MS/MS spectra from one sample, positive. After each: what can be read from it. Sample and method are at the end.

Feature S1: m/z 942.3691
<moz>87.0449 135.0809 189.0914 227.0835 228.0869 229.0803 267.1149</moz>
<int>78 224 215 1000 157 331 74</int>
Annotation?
Low-mass fragments fit 135.0809 C9H11O+, 87.0449 C4H7O2+. Observed at 16.1 min.

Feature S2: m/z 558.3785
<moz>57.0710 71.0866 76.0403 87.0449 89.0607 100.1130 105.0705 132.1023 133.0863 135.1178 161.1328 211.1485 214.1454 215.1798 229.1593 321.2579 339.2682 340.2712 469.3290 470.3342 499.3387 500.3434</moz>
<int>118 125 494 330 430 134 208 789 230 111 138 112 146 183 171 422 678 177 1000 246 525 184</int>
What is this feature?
Low-mass fragments fit 161.1328 C12H17+, 135.1178 C10H15+, 133.0863 C6H13O3+, 132.1023 C6H14NO2+, 105.0705 C8H9+, 100.1130 C6H14N+, 89.0607 C4H9O2+, 87.0449 C4H7O2+, 76.0403 C2H6NO2+. Possible markers: 133.0863 (polyethylene glycol unit), 89.0607 (polyethylene glycol unit). Observed at 16.2 min.

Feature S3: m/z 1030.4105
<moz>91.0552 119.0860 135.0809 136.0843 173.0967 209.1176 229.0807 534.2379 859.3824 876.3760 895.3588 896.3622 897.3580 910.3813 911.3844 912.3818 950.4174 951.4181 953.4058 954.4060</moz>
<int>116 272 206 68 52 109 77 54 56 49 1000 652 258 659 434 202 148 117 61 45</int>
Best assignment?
Low-mass fragments fit 135.0809 C9H11O+, 119.0860 C9H11+, 91.0552 C7H7+. Observed at 16.2 min.

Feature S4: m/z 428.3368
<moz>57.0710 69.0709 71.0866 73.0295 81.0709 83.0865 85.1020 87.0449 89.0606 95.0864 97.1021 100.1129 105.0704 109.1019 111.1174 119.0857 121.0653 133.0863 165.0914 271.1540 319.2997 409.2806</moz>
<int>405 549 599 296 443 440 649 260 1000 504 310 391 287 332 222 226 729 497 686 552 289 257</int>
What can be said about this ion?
Best ion formula, uncertain: C24H46NO5+. Observed at 16.3 min.
Peak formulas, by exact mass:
- 57.0710 C4H9+
- 69.0709 C5H9+
- 71.0866 C5H11+
- 73.0295 C3H5O2+
- 81.0709 C6H9+
- 83.0865 C6H11+
- 85.1020 C6H13+
- 87.0449 C4H7O2+
- 95.0864 C7H11+
- 97.1021 C7H13+
- 105.0704 C8H9+
- 109.1019 C8H13+
- 111.1174 C8H15+
- 119.0857 C9H11+
- 121.0653 C8H9O+
- 165.0914 C10H13O2+
- 271.1540 C14H23O5+
- 319.2997 C22H39O+

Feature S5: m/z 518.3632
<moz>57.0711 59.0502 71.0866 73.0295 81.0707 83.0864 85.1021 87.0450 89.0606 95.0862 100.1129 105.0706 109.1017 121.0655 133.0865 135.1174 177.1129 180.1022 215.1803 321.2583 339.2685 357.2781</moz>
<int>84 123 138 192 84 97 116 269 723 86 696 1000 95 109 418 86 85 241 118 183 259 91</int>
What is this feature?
Low-mass fragments fit 135.1174 C10H15+, 133.0865 C6H13O3+, 121.0655 C8H9O+, 109.1017 C8H13+, 105.0706 C8H9+, 100.1129 C6H14N+, 95.0862 C7H11+, 89.0606 C4H9O2+, 87.0450 C4H7O2+, 85.1021 C6H13+, 83.0864 C6H11+, 81.0707 C6H9+. Possible markers: 133.0865 (polyethylene glycol unit), 89.0606 (polyethylene glycol unit). Observed at 16.5 min.

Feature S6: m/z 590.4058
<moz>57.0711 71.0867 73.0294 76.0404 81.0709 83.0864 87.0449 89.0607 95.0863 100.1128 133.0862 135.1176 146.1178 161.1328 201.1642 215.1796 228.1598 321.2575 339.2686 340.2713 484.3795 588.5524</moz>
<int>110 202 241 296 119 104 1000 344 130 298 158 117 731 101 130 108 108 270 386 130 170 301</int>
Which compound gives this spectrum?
C34H56NO7+; most likely C34H55NO7 as [M+H]+. No structure assigned. Observed at 16.5 min.
Peak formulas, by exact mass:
- 71.0867 C5H11+
- 73.0294 C3H5O2+
- 76.0404 C2H6NO2+
- 81.0709 C6H9+
- 83.0864 C6H11+
- 87.0449 C4H7O2+
- 95.0863 C7H11+
- 100.1128 C6H14N+
- 135.1176 C10H15+
- 146.1178 C7H16NO2+
- 161.1328 C12H17+
- 201.1642 C15H21+
- 215.1796 C16H23+
- 228.1598 C12H22NO3+
- 321.2575 C24H33+
- 339.2686 C24H35O+
- 484.3795 C31H50NO3+

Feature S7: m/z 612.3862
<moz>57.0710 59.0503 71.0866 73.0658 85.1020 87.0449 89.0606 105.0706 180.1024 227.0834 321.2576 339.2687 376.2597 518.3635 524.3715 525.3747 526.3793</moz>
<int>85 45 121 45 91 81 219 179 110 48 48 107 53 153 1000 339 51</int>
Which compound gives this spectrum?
C34H55NNaO7+; most likely C34H55NO7 as [M+Na]+. No structure assigned. Another ion of the same compound would help confirm this. Observed at 16.5 min.
Peak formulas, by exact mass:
- 57.0710 C4H9+
- 71.0866 C5H11+
- 73.0658 C4H9O+
- 85.1020 C6H13+
- 87.0449 C4H7O2+
- 105.0706 C8H9+
- 180.1024 C10H14NO2+
- 339.2687 C24H35O+
- 524.3715 C31H51NNaO4+

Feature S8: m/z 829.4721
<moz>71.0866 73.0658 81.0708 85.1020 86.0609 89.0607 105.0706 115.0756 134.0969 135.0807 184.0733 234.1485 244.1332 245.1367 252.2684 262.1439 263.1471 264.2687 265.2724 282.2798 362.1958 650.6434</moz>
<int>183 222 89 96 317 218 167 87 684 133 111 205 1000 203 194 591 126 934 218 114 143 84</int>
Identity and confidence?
Low-mass fragments fit 135.0807 C9H11O+, 134.0969 C9H12N+, 115.0756 C6H11O2+, 105.0706 C8H9+, 89.0607 C4H9O2+, 86.0609 C4H8NO+, 85.1020 C6H13+, 81.0708 C6H9+. Possible markers: 89.0607 (polyethylene glycol unit). Observed at 16.5 min.

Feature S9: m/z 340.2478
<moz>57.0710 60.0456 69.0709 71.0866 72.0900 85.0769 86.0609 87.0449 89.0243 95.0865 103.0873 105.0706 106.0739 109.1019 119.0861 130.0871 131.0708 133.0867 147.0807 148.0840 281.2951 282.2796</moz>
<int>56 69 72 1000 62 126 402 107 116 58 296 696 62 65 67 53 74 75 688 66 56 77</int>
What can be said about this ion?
Best ion formula, uncertain: C19H34NO4+. Observed at 16.6 min.
Peak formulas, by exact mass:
- 57.0710 C4H9+
- 69.0709 C5H9+
- 71.0866 C5H11+
- 87.0449 C4H7O2+
- 89.0243 C3H5O3+
- 95.0865 C7H11+
- 105.0706 C8H9+
- 109.1019 C8H13+
- 119.0861 C9H11+
- 131.0708 C6H11O3+
- 147.0807 C10H11O+

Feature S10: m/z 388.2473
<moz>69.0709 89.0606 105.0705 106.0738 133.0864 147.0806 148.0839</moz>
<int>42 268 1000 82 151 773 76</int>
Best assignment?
Best ion formula, uncertain: C23H34NO4+. Observed at 16.6 min.
Peak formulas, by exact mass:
- 69.0709 C5H9+
- 105.0705 C8H9+
- 147.0806 C10H11O+

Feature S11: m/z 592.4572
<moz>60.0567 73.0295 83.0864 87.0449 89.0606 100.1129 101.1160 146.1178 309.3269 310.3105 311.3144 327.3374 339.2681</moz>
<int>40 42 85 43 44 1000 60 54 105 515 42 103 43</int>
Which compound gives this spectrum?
Low-mass fragments fit 146.1178 C7H16NO2+, 100.1129 C6H14N+, 83.0864 C6H11+. Observed at 16.7 min.

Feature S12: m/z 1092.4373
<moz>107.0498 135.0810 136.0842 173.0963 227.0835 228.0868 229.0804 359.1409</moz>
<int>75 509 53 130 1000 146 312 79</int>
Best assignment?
Low-mass fragments fit 135.0810 C9H11O+, 107.0498 C7H7O+. Observed at 16.7 min.

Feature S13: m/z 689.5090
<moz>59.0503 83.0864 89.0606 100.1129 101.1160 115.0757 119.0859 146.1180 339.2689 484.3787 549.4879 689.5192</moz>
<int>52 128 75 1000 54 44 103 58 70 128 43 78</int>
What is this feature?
Ranked ion formulas (unconfirmed): C40H69N2O7+ 0.44. Low-mass fragments fit 146.1180 C7H16NO2+, 119.0859 C9H11+, 100.1129 C6H14N+, 89.0606 C4H9O2+, 83.0864 C6H11+. Observed at 16.8 min.

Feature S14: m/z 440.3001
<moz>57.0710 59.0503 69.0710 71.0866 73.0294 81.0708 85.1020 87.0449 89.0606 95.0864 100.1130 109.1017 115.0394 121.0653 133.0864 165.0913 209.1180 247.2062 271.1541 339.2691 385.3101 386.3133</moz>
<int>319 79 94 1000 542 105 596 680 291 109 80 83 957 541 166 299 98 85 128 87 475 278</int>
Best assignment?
C24H42NO6+; most likely C24H38O6 as [M+NH4]+. No structure assigned. Observed at 16.8 min.
Peak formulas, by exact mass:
- 57.0710 C4H9+
- 59.0503 C3H7O+
- 69.0710 C5H9+
- 71.0866 C5H11+
- 73.0294 C3H5O2+
- 81.0708 C6H9+
- 85.1020 C6H13+
- 87.0449 C4H7O2+
- 95.0864 C7H11+
- 109.1017 C8H13+
- 115.0394 C5H7O3+
- 121.0653 C8H9O+
- 165.0913 C10H13O2+
- 209.1180 C12H17O3+
- 247.2062 C17H27O+
- 271.1541 C14H23O5+

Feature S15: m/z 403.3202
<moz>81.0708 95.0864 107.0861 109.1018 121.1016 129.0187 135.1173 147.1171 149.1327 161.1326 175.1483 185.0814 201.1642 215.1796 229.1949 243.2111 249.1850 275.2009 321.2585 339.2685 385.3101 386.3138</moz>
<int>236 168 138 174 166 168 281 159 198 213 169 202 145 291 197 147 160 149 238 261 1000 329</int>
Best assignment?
[M+H-H2O]+ of C26H44O4; a weak lead is CCOC(=O)CCC(C)C1CCC2C3CC(O)C4CC(O)CCC4(C)C3CCC12C or something close to it. Class: Steroids and steroid derivatives. Observed at 16.8 min.
Candidates, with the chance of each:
- 0.42 CCOC(=O)CCC(C)C1CCC2C3CC(O)C4CC(O)CCC4(C)C3CCC12C as [M+H-H2O]+
- 0.16 CCOC(=O)CCC(C)C1CCC2C3CC=C4CC(O)CCC4(C)C3CCC12C as [M+H]+
- 0.12 CCOC(=O)CCC(C)C1CCC2C3C(O)CC4CC(O)CCC4(C)C3CCC12C as [M+H-H2O]+
- 0.06 CCOC(=O)CCC(C)C1CCC2C3CCC4CC(O)CCC4(C)C3CC(O)C12C as [M+H-H2O]+
- 0.24 none of these
Peak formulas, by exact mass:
- 81.0708 C6H9+
- 95.0864 C7H11+
- 107.0861 C8H11+
- 109.1018 C8H13+
- 121.1016 C9H13+
- 135.1173 C10H15+
- 147.1171 C11H15+
- 149.1327 C11H17+
- 161.1326 C12H17+
- 175.1483 C13H19+
- 201.1642 C15H21+
- 215.1796 C16H23+
- 229.1949 C17H25+
- 243.2111 C18H27+
- 249.1850 C16H25O2+
- 275.2009 C18H27O2+
- 321.2585 C24H33+
- 339.2685 C24H35O+
- 385.3101 C26H41O2+

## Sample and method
Species: Fusarium fujikuroi
Mass spectrometer: Q Exactive
This injection: medium: high-nitrogen ICI medium (60 mM NH4NO3); material: culture extract; treatment: unconditioned medium control
Study: Fusarium
